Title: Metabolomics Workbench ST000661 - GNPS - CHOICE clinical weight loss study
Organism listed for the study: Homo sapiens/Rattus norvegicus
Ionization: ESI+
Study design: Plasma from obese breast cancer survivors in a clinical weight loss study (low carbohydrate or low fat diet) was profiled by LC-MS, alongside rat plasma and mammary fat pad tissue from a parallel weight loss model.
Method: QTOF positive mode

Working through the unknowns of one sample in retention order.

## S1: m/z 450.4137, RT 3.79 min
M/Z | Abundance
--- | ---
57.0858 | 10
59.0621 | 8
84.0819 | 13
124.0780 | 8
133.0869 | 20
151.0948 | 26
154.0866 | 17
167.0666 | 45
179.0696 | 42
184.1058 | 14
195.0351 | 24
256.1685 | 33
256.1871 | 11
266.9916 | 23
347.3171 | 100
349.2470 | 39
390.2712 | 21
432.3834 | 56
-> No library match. No confident formula. Small ions: 154.0866 C8H12NO2+, 133.0869 C6H13O3+. Possible markers: 133.0869 (polyethylene glycol unit).

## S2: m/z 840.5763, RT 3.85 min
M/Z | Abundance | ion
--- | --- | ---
184.0718 | 11 | 
617.1680 | 1 | 
655.5682 | 2 | C43H75O4+
681.5010 | 1 | C43H70O4P+
781.4742 | 3 | 
781.5230 | 1 | 
822.5676 | 12 | C46H81NO9P+ loss of H2O
840.5731 | 100 | C46H83NO10P+ (precursor)
-> Likely formula C46H82NO10P ([M+H]+, ion C46H83NO10P+). Likely class: Glycerophospholipids. This scan alone may not settle the call. Confidence 0.73.
Candidates for C46H82NO10P [M+H]+, with the chance of each: CCC=CCC(O)C=CC1C2CC(OO2)C1CC=CCCCC(=O)OC(COCCCCCCCCC=CCCCCCCCC)COP(=O)([O-])OCC[N+](C)(C)C 0.08; something else 0.92

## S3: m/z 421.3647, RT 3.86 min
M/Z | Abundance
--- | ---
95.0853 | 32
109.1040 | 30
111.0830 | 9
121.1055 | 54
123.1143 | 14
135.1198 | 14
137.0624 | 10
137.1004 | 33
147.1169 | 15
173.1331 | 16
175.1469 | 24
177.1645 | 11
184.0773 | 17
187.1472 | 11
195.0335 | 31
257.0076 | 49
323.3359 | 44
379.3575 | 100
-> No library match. No confident formula. Small ions: 173.1331 C13H17+, 147.1169 C11H15+, 95.0853 C7H11+.

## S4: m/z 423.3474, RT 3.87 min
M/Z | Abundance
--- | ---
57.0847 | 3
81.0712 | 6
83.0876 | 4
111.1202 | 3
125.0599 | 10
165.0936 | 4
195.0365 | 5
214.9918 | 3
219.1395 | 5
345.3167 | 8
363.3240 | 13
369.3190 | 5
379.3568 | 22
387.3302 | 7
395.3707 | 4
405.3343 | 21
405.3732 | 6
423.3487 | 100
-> Ion formula probably C26H47O4+. This scan alone may not settle the call.

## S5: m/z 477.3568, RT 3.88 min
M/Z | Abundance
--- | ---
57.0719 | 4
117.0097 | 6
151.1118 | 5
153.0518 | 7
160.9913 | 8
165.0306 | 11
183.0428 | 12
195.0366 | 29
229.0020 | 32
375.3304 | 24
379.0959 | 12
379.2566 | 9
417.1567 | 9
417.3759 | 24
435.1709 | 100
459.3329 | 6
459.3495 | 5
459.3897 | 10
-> Ion formula probably C29H49O5+. This scan alone may not settle the call. Some main peaks are unassigned, so the spectrum may be mixed.

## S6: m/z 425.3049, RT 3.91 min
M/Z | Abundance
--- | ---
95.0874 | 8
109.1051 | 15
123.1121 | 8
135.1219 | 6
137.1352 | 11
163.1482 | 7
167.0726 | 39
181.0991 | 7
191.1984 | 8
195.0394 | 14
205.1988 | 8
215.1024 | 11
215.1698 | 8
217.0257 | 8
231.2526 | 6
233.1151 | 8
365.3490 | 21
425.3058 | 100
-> Ion formula probably C28H41O3+. This scan alone may not settle the call.

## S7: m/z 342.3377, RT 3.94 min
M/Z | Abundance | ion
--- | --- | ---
57.0736 | 10 | 
71.0872 | 8 | 
135.1182 | 7 | 
149.1334 | 9 | C11H17+
153.1273 | 10 | C10H17O+
167.1423 | 7 | 
177.1622 | 7 | 
185.1510 | 7 | 
195.1707 | 8 | 
199.1669 | 15 | 
213.1841 | 9 | 
227.2033 | 11 | 
241.2155 | 9 | 
251.2370 | 9 | 
289.2903 | 15 | C21H37+ loss of 2 H2O + NH3
307.3003 | 26 | C21H39O+ loss of H2O + NH3
325.3123 | 100 | C21H41O2+ loss of NH3
342.3402 | 29 | C21H44NO2+ (precursor)
-> The ion is C21H44NO2+. This scan alone may not settle the call. Confidence 0.95.

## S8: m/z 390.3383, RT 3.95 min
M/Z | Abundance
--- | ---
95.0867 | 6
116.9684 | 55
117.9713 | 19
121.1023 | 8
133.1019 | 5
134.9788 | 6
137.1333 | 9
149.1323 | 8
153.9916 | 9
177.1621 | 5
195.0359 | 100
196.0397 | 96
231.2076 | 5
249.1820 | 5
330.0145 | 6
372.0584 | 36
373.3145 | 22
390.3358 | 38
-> Ion formula probably C25H44NO2+. Some main peaks are unassigned, so the spectrum may be mixed.

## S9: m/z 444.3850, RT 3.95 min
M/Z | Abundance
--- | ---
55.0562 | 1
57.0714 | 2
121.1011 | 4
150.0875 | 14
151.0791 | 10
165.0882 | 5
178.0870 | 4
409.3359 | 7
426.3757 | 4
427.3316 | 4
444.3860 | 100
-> Ion formula probably C29H50NO2+.

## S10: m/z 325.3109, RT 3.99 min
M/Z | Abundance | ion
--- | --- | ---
57.0724 | 17 | 
71.0884 | 20 | 
85.1030 | 13 | 
135.1162 | 14 | C10H15+
149.1316 | 17 | 
153.1277 | 13 | C10H17O+
163.1492 | 14 | C12H19+
177.1630 | 14 | 
181.1579 | 12 | 
185.1556 | 14 | 
199.1693 | 21 | C12H23O2+
213.1866 | 20 | C13H25O2+
227.1982 | 12 | 
255.2329 | 19 | C16H31O2+ loss of C5H10
269.2485 | 18 | C17H33O2+ loss of C4H8
289.2892 | 24 | C21H37+ loss of 2 H2O
307.2997 | 35 | C21H39O+ loss of H2O
325.3121 | 100 | C21H41O2+ (precursor)
-> A weak lead: FA 21:1, C21H40O2, [M+H]+. Confidence 0.56.

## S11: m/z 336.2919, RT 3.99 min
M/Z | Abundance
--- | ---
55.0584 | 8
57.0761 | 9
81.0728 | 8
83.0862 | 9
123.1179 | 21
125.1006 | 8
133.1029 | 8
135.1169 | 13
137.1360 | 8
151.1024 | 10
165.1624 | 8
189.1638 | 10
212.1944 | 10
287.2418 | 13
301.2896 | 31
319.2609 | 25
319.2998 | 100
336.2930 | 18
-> The ion is C21H38NO2+. This scan alone may not settle the call.

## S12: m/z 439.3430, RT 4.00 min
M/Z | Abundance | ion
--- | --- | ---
83.0872 | 8 | 
111.1179 | 7 | C8H15+
121.1006 | 8 | C9H13+
127.0751 | 9 | C7H11O2+
161.1305 | 7 | 
175.1480 | 9 | C13H19+
315.3041 | 32 | C23H39+
317.3201 | 10 | C23H41+
333.3153 | 62 | C23H41O+
335.3324 | 15 | C23H43O+
343.3011 | 8 | C24H39O+ loss of C2H8O4
351.3245 | 72 | 
361.3106 | 26 | C24H41O2+ loss of C2H6O3
377.3398 | 13 | 
379.3212 | 19 | C24H43O3+ loss of C2H4O2
395.3504 | 28 | 
421.3310 | 14 | C26H45O4+ loss of H2O
439.3434 | 100 | C26H47O5+ (precursor)
-> Likely formula C26H46O5 ([M+H]+, ion C26H47O5+). Confidence 0.92.
Candidates for C26H46O5 [M+H]+, with the chance of each: CCCCCCCCCCCCCCCCCC=C1CC(CO)(COC(C)=O)OC1=O 0.46; something else 0.54

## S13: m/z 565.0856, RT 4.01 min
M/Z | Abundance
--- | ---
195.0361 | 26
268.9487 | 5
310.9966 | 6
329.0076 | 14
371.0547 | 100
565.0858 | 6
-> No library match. Formula candidates: C27H22N2O8PS+ (97% of fragment height).

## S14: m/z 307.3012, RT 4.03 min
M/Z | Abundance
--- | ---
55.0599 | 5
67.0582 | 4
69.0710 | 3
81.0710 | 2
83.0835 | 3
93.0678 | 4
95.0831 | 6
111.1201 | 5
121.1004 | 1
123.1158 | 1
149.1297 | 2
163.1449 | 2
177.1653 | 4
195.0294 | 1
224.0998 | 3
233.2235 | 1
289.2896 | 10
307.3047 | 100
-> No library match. No confident formula. Mass differences fit H2O to 289.2896.

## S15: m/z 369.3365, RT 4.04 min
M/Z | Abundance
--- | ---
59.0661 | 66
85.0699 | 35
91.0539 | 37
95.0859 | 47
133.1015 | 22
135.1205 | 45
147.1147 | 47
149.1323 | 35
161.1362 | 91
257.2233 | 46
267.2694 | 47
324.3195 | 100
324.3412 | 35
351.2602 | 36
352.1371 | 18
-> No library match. No confident formula. Small ions: 149.1323 C11H17+, 133.1015 C10H13+, 95.0859 C7H11+, 91.0539 C7H7+. Possible markers: 91.0539 (benzyl or tropylium).

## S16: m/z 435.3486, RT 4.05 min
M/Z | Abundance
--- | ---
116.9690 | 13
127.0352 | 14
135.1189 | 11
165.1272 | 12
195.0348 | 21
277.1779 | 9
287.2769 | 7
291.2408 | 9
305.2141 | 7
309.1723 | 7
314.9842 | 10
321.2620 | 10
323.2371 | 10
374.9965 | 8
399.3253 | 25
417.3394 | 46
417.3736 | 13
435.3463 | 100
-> The ion is C27H47O4+.

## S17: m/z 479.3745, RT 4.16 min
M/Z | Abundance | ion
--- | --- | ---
151.0758 | 7 | C9H11O2+
153.0547 | 19 | C8H9O3+
165.0912 | 9 | C10H13O2+
177.0908 | 4 | C11H13O2+
179.1069 | 4 | C11H15O2+
237.1484 | 5 | C14H21O3+
251.1631 | 5 | 
265.1801 | 7 | C16H25O3+
279.1960 | 8 | C17H27O3+
293.2120 | 8 | C18H29O3+
307.2285 | 8 | C19H31O3+
321.2448 | 7 | C20H33O3+
335.2598 | 6 | C21H35O3+
391.3231 | 8 | C25H43O3+ loss of C4H8O2
419.3522 | 46 | C27H47O3+ loss of C2H4O2
461.3625 | 25 | C29H49O4+ loss of H2O
462.3638 | 7 | 
479.3745 | 100 | C29H51O5+ (precursor)
-> Likely formula C29H50O5 ([M+H]+, ion C29H51O5+). Confidence 0.84.

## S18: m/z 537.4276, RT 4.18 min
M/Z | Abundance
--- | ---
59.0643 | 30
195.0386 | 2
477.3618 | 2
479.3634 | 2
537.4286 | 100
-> Ion formula probably C31H57N2O5+. This ion alone may not settle the call.

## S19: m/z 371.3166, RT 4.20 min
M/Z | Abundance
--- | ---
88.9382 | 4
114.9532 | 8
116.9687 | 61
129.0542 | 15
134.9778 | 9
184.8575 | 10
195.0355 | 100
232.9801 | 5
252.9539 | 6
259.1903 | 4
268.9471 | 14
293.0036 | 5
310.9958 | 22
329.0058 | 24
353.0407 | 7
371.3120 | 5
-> The ion is C22H43O4+. This scan alone may not settle the call. Some main peaks are unassigned, so the spectrum may be mixed.

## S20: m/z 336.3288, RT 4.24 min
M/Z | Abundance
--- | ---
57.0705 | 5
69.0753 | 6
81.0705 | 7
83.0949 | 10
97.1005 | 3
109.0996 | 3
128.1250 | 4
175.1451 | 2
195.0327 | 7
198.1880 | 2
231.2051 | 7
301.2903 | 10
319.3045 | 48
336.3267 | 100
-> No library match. No confident formula. Small ions: 81.0705 C6H9+, 57.0705 C4H9+.

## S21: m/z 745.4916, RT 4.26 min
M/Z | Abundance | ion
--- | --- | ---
163.1108 | 4 | 
219.1747 | 85 | C15H23O+
728.4628 | 12 | C44H62N3O6+ loss of NH3
745.4927 | 100 | C44H65N4O6+ (precursor)
-> Tentatively CC(C)(C)c1cc(Cn2c(=O)n(Cc3cc(C(C)(C)C)c(O)c(C(C)(C)C)c3)c(=O)n(Cc3cc(C(C)(C)C)c(O)c(C(C)(C)C)c3)c2=O)ccc1O (C44H61N3O6, [M+NH4]+). Likely class: Benzene and substituted derivatives. Confidence 0.67.
Candidates for C44H61N3O6 [M+NH4]+, with the chance of each: CC(C)(C)c1cc(Cn2c(=O)n(Cc3cc(C(C)(C)C)c(O)c(C(C)(C)C)c3)c(=O)n(Cc3cc(C(C)(C)C)c(O)c(C(C)(C)C)c3)c2=O)ccc1O 0.67; something else 0.33

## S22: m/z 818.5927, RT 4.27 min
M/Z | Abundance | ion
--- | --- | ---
184.0729 | 16 | C5H15NO4P+
800.5826 | 21 | C44H83NO9P+ loss of H2O
818.5895 | 100 | C44H85NO10P+ (precursor)
-> Likely formula C44H84NO10P ([M+H]+, ion C44H85NO10P+). Likely class: Glycerophospholipids. This scan alone may not settle the call. Confidence 0.74.

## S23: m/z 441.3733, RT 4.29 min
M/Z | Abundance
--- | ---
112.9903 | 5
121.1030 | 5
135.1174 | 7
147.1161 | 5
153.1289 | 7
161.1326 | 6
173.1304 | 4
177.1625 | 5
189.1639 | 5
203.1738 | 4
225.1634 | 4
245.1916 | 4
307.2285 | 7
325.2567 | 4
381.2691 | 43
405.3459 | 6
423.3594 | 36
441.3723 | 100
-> The ion is C30H49O2+.

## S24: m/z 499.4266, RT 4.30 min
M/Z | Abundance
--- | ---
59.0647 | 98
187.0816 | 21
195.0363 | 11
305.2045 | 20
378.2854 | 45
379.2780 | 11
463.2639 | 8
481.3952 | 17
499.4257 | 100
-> The ion is C32H55N2O2+. This ion alone may not settle the call.

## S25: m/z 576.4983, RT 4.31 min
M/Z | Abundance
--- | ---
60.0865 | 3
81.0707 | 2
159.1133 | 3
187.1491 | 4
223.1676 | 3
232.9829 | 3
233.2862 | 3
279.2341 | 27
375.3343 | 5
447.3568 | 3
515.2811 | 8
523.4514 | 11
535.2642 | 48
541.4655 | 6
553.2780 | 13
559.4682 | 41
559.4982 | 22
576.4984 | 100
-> The ion is C36H66NO4+. This scan alone may not settle the call.
